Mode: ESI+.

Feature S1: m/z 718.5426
**TALL, 30-100%** 184.071 [C5H15NO4P+], 577.522 [C37H69O4+]
**MEDIUM, 5-30%** 109.098, 123.039, 137.055, 181.082, 185.075, 197.075, 209.078, 255.119, 265.253 [C18H33O+], 267.118, 295.152 [C16H23O5+], 308.299, 321.169 [C18H25O5+], 381.185, 575.512 [C34H72O4P+], 578.526 [C33H73NO4P+]
What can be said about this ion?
Tentative composition C39H77NO8P+. Elutes at 677 s.

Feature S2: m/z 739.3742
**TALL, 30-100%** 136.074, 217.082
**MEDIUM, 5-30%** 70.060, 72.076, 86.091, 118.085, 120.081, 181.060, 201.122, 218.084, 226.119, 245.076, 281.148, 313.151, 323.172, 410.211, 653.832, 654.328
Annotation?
By mass alone: 120.081 C8H10N+, 118.085 C5H12NO2+. No formula scored well. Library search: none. Elutes at 295 s.

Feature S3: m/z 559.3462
**TALL, 30-100%** 86.091, 171.110, 228.134 [C10H18N3O3+], 287.171 [C12H23N4O4+], 297.156, 315.168 [C13H23N4O5+]
**MEDIUM, 5-30%** 70.059, 120.076 [C3H10N3O2+], 173.127, 174.087 [C6H12N3O3+], 201.123 [C9H17N2O3+], 202.080, 245.186 [C12H25N2O3+], 269.162, 288.171, 298.153, 382.242, 400.257
Which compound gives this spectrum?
Ion C25H47N6O8+, likely [M+H]+ of C25H46N6O8; structure open. Elutes at 241 s.

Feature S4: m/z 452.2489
**TALL, 30-100%** 136.072 [C3H10N3O3+], 173.126
**MEDIUM, 5-30%** 84.040, 84.077, 86.092, 101.067, 129.099, 137.076, 143.117 [C7H15N2O+], 193.093 [C5H13N4O4+], 201.122 [C9H17N2O3+], 215.138 [C10H19N2O3+], 227.110, 244.140 [C9H18N5O3+], 249.159 [C14H21N2O2+], 253.119 [C12H17N2O4+], 345.189 [C18H25N4O3+], 373.181
What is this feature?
Tentative composition C21H34N5O6+. Elutes at 187 s.

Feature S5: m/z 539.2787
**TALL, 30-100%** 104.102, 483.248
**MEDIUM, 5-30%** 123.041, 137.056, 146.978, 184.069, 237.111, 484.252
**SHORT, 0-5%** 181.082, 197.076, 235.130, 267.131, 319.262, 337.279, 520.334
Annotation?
Composition C26H44NaO10+; not identified further. This scan alone may not settle the call. Much of the strong signal is not assigned to this ion. Elutes at 451 s.

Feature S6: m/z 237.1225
**TALL, 30-100%** 120.077
**MEDIUM, 5-30%** 84.076, 86.091, 121.078, 129.098, 130.082, 131.044 [C4H7N2O3+], 147.109, 149.057, 166.084, 167.086
**SHORT, 0-5%** 110.019, 110.065, 123.073, 141.102 [C7H13N2O+ (loss of C5H4O2)], 142.048, 146.096 [C10H12N+ (loss of C2H5NO3)], 191.114
Annotation?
Tentatively Ala-phe, CC(N)C(=O)NC(Cc1ccccc1)C(=O)O or a related isomer (C12H16N2O3, [M+H]+). Likely class: Carboxylic acids and derivatives. Elutes at 93 s.
Possible structures for C12H16N2O3 [M+H]+ (probability): 0.27 Ala-phe, CC(N)C(=O)NC(Cc1ccccc1)C(=O)O; 0.04 beta-Ala-Phe, NCCC(=O)NC(Cc1ccccc1)C(=O)O; 0.69 none of these

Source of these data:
Species: Homo sapiens
Instrument: maXis
Material: sputum
Extract: ethyl acetate and methanol
Method: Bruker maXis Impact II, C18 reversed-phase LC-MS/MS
Clinical group: cystic fibrosis
Title: Longitudinal CF Sputum Samples
